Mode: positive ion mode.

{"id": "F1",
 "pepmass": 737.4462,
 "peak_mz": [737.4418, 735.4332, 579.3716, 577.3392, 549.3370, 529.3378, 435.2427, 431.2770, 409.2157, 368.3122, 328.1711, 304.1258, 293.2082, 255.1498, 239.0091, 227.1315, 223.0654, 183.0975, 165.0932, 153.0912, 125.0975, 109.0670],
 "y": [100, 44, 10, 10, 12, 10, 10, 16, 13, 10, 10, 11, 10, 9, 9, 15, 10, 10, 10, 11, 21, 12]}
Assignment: Unknown. RT 5.8 min.

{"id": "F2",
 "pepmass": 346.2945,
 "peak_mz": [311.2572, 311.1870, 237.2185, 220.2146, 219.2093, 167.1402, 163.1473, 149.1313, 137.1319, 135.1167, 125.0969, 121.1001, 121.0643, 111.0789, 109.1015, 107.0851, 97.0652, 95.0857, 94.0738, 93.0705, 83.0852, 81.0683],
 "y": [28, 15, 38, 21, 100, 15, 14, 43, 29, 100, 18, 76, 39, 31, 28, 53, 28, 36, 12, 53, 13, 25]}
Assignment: Likely formula C19H36O4 ([M+NH4]+, ion C19H40NO4+). Confidence 0.96. RT 6.7 min.
Assigned peaks: 83.0852: C6H11+; 93.0705: C7H9+; 95.0857: C7H11+; 97.0652: C6H9O+; 107.0851: C8H11+; 109.1015: C8H13+; 121.0643: C8H9O+; 125.0969: C8H13O+; 135.1167: C10H15+; 137.1319: C10H17+; 163.1473: C12H19+; 311.2572: C19H35O3+

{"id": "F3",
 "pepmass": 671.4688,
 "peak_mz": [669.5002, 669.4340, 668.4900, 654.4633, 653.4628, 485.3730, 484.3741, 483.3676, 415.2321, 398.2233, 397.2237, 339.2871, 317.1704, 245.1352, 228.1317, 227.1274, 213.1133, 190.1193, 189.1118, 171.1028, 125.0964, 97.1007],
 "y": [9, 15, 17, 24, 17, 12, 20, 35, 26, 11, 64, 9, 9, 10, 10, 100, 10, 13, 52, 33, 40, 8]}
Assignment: Ion formula probably C37H67O10+. RT 8.1 min.
Assigned peaks: 97.1007: C7H13+; 125.0964: C8H13O+; 171.1028: C9H15O3+; 189.1118: C9H17O4+; 213.1133: C11H17O4+; 227.1274: C12H19O4+; 397.2237: C21H33O7+; 415.2321: C21H35O8+; 483.3676: C28H51O6+; 653.4628: C37H65O9+

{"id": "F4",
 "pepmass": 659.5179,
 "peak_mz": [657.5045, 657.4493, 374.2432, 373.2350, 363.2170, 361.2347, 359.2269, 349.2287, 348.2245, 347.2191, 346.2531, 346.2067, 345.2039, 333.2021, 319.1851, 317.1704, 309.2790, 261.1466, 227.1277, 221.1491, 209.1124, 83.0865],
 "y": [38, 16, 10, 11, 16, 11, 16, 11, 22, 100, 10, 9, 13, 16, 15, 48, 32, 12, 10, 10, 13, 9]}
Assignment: Small ions: 83.0865 C6H11+. RT 9.7 min.

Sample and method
Sample origin: Homo sapiens
MS platform: maXis
Treatment: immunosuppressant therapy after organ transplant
Extract: methanol 100%
Material: face skin swab
Clinical group: transplant recipients, chronic illness
Side: Left
Time: clinic visit
Method: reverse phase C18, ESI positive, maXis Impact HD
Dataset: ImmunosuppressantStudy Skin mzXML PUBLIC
